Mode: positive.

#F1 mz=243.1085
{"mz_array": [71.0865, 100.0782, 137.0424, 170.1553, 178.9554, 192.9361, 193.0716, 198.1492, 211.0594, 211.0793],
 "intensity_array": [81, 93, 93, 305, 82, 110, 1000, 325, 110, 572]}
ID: Not annotated. Retention 635 s.

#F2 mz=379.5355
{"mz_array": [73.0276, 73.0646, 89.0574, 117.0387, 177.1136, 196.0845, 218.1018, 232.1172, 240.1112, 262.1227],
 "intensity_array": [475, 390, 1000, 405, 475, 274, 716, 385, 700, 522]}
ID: Not annotated. Retention 685 s.

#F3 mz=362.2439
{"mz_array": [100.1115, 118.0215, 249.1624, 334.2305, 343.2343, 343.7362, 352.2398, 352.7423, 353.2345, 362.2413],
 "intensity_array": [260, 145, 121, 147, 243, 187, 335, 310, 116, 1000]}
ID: Unknown. Retention 665 s.

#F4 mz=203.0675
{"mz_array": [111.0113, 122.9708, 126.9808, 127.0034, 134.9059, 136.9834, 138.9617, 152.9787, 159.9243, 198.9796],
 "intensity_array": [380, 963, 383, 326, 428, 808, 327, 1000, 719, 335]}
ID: Not annotated. Retention 645 s.

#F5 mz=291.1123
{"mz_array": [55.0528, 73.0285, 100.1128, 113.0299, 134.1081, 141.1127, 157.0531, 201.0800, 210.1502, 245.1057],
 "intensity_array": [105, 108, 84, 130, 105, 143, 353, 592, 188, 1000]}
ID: Precursor loses CH2O2 to 245.1057. Tentative formulas, best first: C10H19N4O4S+ (70% of fragment height). Retention 630 s.

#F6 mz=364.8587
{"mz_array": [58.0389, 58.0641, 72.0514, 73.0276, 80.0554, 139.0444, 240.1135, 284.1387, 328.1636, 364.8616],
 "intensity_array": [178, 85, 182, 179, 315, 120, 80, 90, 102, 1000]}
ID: Unassigned. Retention 679 s.

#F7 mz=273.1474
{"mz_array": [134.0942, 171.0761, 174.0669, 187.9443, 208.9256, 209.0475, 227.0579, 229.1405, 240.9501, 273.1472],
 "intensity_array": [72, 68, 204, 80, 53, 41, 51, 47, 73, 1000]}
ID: No annotation. Retention 630 s.

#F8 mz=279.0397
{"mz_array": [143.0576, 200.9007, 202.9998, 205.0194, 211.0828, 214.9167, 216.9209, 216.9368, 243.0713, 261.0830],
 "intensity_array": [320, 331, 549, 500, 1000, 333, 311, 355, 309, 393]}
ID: Unknown. Retention 636 s.

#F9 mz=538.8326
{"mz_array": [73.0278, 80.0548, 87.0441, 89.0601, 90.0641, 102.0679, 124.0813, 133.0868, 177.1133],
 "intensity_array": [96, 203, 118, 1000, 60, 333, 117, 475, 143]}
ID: Unassigned. Retention 684 s.

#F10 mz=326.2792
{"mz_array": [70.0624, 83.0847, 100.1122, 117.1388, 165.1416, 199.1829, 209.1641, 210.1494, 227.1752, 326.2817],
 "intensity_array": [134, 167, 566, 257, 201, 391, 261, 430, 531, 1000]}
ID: Unknown. Retention 671 s.

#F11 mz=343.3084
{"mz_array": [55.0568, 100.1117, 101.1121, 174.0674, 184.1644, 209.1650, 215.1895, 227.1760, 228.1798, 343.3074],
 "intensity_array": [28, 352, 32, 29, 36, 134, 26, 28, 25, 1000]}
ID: Tentative formulas, best first: C18H39N4O2+ (43% of fragment height). The first would be C18H38N4O2 as [M+H]+. Under C18H39N4O2+: assigned ions: 227.1760 C12H23N2O2+, 100.1117 C6H14N+. Retention 668 s.

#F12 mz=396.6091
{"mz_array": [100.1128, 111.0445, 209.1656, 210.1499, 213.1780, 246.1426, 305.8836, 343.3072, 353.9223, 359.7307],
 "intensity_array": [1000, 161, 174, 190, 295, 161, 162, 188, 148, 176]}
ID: Unknown. Retention 660 s.

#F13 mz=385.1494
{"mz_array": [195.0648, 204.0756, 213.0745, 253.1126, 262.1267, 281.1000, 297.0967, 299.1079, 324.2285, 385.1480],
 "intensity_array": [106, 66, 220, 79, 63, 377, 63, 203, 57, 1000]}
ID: Best ion formula, uncertain: C16H26NaO9+. A better scan would help confirm this. Retention 652 s.
Peak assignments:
195.0648 = C10H11O4+
204.0756 = C10H13NaO3+•
297.0967 = C14H17O7+ (C2H9NaO2 lost)
299.1079 = C12H20NaO7+ (C4H6O2 lost)
385.1480 = C16H26NaO9+ (precursor)

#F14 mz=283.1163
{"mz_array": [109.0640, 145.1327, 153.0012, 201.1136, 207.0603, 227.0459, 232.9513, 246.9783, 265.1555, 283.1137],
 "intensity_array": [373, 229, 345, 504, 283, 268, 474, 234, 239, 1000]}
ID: Not annotated. Retention 663 s.

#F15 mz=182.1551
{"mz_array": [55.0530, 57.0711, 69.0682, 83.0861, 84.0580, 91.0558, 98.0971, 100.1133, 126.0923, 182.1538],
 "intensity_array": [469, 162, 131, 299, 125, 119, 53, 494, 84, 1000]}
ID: Best ion formula, uncertain: C11H20NO+. A better scan would help confirm this. Retention 672 s.

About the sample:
Sample origin: Mus musculus
Instrument: 6545 Q-TOF LC/MS
This injection: health: ARDS; latitude and longitude as deposited: 40.00 N, 83.02 W; extract: chloroform-methanol-water (1:3:1); material: bronchoalveolar lavage fluid; treatment: ARDS, sham treatment
Data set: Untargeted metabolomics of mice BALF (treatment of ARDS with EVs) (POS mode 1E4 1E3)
Keywords: BALF, Mouse, ARDS, lung inflammation, Extracellular vesicles
